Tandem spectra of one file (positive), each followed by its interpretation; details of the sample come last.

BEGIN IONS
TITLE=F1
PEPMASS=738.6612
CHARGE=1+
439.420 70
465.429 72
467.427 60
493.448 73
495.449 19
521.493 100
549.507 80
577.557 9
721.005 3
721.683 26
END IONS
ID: The ion is C45H88NO6+. This scan alone may not settle the call. RT = 26.0 min

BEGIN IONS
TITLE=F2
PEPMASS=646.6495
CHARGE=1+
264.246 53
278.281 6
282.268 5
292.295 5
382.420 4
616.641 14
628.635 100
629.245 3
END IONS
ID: The ion is C43H84NO2+. This scan alone may not settle the call. RT = 25.7 min

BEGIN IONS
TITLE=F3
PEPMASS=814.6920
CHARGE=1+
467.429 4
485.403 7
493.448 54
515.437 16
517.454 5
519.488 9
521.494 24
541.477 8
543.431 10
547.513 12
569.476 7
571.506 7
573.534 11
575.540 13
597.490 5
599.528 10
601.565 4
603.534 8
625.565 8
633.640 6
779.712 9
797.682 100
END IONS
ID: Best ion formula, uncertain: C51H92NO6+. RT = 26.0 min

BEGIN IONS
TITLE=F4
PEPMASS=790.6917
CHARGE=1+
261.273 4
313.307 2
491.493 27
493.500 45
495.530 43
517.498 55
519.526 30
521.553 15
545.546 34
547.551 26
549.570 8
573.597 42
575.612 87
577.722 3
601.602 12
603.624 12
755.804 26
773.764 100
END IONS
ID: The ion is C49H92NO6+. This scan alone may not settle the call. RT = 26.3 min

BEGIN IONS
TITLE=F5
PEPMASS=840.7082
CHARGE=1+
267.226 2
285.252 4
519.479 25 C34H63O3+
521.486 61
541.460 14 C36H61O3+
543.494 8
545.498 7
547.489 52 C39H63O+
567.539 4
569.502 84
571.529 3
573.519 20
575.537 4
595.492 10 C36H67O6+
597.513 13 C39H67NO3+•
599.502 7 C39H67O4+
601.563 5
623.536 5
625.549 5
805.717 8
823.709 100
END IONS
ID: Best ion formula, uncertain: C53H94NO6+. (p = 0.76). RT = 26.1 min

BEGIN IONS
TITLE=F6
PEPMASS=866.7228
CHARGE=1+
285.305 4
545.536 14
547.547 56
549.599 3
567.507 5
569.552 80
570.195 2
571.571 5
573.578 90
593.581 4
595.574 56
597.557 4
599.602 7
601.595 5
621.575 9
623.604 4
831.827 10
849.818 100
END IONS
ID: Best ion formula, uncertain: C55H96NO6+. RT = 26.2 min

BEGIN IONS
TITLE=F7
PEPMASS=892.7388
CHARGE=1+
267.206 2
285.196 4
311.259 3
337.269 2
571.532 28 C35H71O5+
572.686 3
573.516 89
575.504 6 C37H67O4+
577.529 3
593.530 7 C41H69O2+
595.466 18
597.519 16
598.657 2
599.519 9 C43H67O+
619.549 7
621.494 22 C37H67NO6+•
623.501 2
857.714 7
875.734 100 C57H97NO5+•
END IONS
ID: Best ion formula, uncertain: C57H98NO6+. (p = 0.82). RT = 26.3 min

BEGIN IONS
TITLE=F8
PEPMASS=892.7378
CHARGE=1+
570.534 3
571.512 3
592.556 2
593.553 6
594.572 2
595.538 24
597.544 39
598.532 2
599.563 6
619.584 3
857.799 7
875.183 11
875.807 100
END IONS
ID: Best ion formula, uncertain: C57H98NO6+. Much of the strong signal is not assigned to this ion. RT = 26.1 min

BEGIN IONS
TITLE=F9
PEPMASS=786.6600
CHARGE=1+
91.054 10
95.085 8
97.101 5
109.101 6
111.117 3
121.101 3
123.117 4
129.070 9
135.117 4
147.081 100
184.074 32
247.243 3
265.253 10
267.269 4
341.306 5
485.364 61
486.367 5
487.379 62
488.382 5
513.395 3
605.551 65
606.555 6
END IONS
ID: Fragments with one fitting formula: 129.070 C10H9+, 109.101 C8H13+, 95.085 C7H11+, 91.054 C7H7+. No confident formula. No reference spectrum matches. RT = 25.9 min

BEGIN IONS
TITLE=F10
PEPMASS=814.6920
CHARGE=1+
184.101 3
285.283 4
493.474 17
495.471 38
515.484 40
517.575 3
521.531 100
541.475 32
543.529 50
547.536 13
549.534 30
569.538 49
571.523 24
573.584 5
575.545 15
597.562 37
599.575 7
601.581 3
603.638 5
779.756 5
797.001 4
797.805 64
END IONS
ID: Best ion formula, uncertain: C51H92NO6+. RT = 26.2 min

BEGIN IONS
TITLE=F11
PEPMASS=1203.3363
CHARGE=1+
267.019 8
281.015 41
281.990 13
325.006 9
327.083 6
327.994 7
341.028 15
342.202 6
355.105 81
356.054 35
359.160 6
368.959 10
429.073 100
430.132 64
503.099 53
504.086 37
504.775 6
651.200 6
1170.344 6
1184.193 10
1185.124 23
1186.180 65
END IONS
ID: Likely siloxane background ion. This scan alone may not settle the call. (p = 0.93). RT = 26.0 min

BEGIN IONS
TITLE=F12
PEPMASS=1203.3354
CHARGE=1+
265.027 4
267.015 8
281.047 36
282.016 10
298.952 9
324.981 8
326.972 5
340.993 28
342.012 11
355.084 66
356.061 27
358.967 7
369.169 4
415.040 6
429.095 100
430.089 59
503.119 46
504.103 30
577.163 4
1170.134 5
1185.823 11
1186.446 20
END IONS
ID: Likely siloxane background ion. This scan alone may not settle the call. (p = 0.93). RT = 25.8 min

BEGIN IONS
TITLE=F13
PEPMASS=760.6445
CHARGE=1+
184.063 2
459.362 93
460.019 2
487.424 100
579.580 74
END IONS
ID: The ion is C47H86NO6+. This scan alone may not settle the call. RT = 25.9 min

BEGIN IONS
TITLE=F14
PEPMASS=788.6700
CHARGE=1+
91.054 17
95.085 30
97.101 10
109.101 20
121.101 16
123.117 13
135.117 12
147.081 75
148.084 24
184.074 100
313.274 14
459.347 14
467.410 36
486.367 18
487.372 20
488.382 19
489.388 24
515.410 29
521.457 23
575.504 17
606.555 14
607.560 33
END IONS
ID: Fragments with one fitting formula: 135.117 C10H15+, 123.117 C9H15+, 121.101 C9H13+, 109.101 C8H13+, 97.101 C7H13+, 95.085 C7H11+, 91.054 C7H7+. No confident formula. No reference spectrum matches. RT = 26.0 min

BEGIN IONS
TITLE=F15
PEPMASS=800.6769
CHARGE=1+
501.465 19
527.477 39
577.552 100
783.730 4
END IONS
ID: The ion is C50H90NO6+. This scan alone may not settle the call. RT = 26.1 min

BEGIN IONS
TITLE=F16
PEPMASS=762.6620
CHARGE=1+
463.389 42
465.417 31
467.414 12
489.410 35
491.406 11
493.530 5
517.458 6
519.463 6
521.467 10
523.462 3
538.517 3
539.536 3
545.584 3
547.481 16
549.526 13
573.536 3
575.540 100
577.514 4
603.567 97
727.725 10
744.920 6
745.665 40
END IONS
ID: Best ion formula, uncertain: C47H88NO6+. This scan alone may not settle the call. RT = 25.8 min

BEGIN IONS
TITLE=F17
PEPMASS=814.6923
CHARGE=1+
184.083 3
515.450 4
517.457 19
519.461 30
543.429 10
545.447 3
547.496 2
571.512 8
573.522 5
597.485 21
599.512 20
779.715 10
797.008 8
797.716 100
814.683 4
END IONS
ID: Best ion formula, uncertain: C51H92NO6+. Much of the strong signal is not assigned to this ion. RT = 25.8 min

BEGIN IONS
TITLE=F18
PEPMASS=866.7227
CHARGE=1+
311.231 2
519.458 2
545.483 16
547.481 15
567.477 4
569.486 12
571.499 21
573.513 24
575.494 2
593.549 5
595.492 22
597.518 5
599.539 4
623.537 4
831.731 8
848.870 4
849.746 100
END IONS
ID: Best ion formula, uncertain: C55H96NO6+. Much of the strong signal is not assigned to this ion. RT = 26.1 min

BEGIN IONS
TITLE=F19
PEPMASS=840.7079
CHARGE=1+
313.231 3
493.565 4
519.444 14 C36H57NO+•
521.471 31 C37H61O+
541.447 31 C32H61O6+
543.463 96 C32H63O6+
545.499 4
547.485 96 C39H63O+
549.484 3
567.448 16 C33H61NO6+•
569.476 46 C34H65O6+
571.558 4
573.531 20
575.526 44 C34H71O6+
595.489 52
597.488 16 C39H65O4+
599.540 5 C40H71O3+
601.510 18
603.577 6
625.533 6
805.686 10
823.757 100
END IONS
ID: Best ion formula, uncertain: C53H94NO6+. (p = 0.79). RT = 26.3 min

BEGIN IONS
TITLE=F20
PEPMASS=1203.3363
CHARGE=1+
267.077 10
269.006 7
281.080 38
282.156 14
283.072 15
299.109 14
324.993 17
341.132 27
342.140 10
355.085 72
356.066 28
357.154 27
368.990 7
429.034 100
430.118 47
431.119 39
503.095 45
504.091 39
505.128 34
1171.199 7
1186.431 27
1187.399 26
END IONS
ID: Likely siloxane background ion. This scan alone may not settle the call. (p = 0.93). RT = 26.0 min

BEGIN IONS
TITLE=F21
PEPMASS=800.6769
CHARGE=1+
95.085 7 C7H11+
97.101 3
109.101 6 C8H13+
111.117 2
119.086 4 C9H11+
121.101 3
123.117 3
135.117 4
161.133 94 C12H17+
162.136 8
239.237 6 C16H31O+
247.242 3
265.253 10 C18H33O+
501.395 33 C32H53O4+
502.398 9
527.410 42 C34H55O4+
528.414 12
577.520 100 C37H69O4+
578.523 33
END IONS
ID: Best ion formula, uncertain: C50H90NO6+. RT = 26.1 min

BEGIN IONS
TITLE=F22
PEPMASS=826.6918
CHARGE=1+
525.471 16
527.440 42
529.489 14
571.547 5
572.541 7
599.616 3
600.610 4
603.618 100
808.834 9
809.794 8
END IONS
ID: Best ion formula, uncertain: C50H93NNaO6+. Another ion of the same compound would help confirm this. RT = 26.3 min

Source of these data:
Species: Homo sapiens
Mass spectrometer: LTQ Velos ETD
This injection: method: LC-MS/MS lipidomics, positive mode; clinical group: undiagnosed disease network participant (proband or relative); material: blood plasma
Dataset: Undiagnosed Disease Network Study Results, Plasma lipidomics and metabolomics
